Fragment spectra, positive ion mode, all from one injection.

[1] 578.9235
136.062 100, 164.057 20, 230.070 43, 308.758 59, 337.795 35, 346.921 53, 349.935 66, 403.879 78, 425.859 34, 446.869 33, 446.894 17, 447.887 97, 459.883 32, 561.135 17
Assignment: Likely inorganic or metal-containing ion. (p = 0.65). Elutes at 2.2 min.

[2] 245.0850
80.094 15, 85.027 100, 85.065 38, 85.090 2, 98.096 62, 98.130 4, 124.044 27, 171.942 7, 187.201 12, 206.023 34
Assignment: Low-mass fragments fit 85.065 C5H9O+. Elutes at 2.2 min.

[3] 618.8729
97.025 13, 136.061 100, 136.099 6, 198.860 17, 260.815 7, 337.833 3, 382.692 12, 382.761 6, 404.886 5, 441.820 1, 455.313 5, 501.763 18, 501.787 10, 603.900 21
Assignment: Likely inorganic or metal-containing ion. (p = 0.65). Elutes at 2.4 min.

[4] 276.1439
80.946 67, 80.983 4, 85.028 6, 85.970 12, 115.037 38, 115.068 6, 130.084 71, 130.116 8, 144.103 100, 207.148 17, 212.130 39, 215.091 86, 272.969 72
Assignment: Best ion formula, uncertain: C12H22NO6+. Another ion of the same compound would help confirm this. Elutes at 2.2 min.

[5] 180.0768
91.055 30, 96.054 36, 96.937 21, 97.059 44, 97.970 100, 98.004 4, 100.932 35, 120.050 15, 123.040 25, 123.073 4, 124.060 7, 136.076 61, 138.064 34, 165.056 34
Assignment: C8H10N3O2+; most likely C8H9N3O2 as [M+H]+. No structure assigned. Much of the strong signal is not assigned to this ion. Elutes at 2.1 min.

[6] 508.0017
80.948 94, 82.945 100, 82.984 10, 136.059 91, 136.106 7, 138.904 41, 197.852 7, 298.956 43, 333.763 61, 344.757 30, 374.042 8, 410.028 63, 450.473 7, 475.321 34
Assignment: C10H17N5O13P3+; most likely C10H16N5O13P3 as [M+H]+. No structure assigned. Much of the strong signal is not assigned to this ion. Elutes at 2.4 min.

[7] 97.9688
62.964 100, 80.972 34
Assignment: Likely inorganic or metal-containing ion. This scan alone may not settle the call. (p = 0.78). Elutes at 2.6 min.

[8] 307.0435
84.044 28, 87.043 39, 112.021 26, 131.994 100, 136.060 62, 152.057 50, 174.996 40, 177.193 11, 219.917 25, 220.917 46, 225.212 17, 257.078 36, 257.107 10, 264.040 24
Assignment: Low-mass fragments fit 87.043 C4H7O2+, 84.044 C4H6NO+. Commonly read as 84.044 (glutamate or glutamine fragment), though other structures fit. Elutes at 2.2 min.

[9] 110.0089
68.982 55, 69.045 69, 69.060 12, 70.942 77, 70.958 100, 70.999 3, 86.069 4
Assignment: Likely inorganic or metal-containing ion. (p = 0.65). Elutes at 2.2 min.

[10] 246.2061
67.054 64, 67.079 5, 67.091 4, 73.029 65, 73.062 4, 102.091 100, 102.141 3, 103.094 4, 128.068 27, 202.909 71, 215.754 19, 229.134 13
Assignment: C13H28NO3+; most likely C13H27NO3 as [M+H]+. No structure assigned. (p = 0.73). Elutes at 2.5 min.
Annotated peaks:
67.054 C5H7+ loss of C8H21NO3
73.029 C3H5O2+ loss of C10H23NO
102.091 C5H12NO+ loss of C8H16O2

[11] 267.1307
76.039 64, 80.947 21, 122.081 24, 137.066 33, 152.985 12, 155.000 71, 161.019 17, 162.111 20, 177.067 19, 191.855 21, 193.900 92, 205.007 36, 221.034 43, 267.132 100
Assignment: Low-mass fragments fit 122.081 C4H12NO3+, 76.039 C2H6NO2+. Elutes at 3.0 min.

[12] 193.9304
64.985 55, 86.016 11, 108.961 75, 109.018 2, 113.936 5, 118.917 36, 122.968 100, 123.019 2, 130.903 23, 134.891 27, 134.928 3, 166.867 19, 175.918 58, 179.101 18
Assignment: Likely inorganic or metal-containing ion. (p = 0.65). Elutes at 3.1 min.

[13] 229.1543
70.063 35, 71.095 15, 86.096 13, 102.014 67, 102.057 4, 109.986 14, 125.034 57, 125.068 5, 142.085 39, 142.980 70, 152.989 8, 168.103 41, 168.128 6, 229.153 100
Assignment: The ion is C11H21N2O3+. This scan alone may not settle the call. Elutes at 2.3 min.

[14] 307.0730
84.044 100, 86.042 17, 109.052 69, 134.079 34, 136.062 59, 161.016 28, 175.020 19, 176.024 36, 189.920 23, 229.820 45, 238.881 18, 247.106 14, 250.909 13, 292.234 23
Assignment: Losses from the precursor: C6H10O4 to 161.016. Low-mass fragments fit 84.044 C4H6NO+. Commonly read as 84.044 (glutamate or glutamine fragment), though other structures fit. Elutes at 3.0 min.

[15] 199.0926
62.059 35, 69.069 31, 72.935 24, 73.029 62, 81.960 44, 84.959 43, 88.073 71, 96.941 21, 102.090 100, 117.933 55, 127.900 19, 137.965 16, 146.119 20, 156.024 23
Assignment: Low-mass fragments fit 69.069 C5H9+. Elutes at 2.8 min.

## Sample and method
Species: Homo sapiens
MS platform: 6540 Q-TOF LC/MS
Study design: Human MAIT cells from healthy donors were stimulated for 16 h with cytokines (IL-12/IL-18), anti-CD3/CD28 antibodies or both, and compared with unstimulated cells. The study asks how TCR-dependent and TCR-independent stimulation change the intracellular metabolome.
Preparation in this study: Intracellular metabolites extracted with cold acetonitrile/water and methanol:ACN:water; HSS T3 C18 reversed-phase UPLC, Agilent 6540 Q-TOF, positive mode, data-dependent MS/MS.
Time: 16 h
Material: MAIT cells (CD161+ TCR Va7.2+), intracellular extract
Treatment: IL-12/IL-18 cytokines
Dataset: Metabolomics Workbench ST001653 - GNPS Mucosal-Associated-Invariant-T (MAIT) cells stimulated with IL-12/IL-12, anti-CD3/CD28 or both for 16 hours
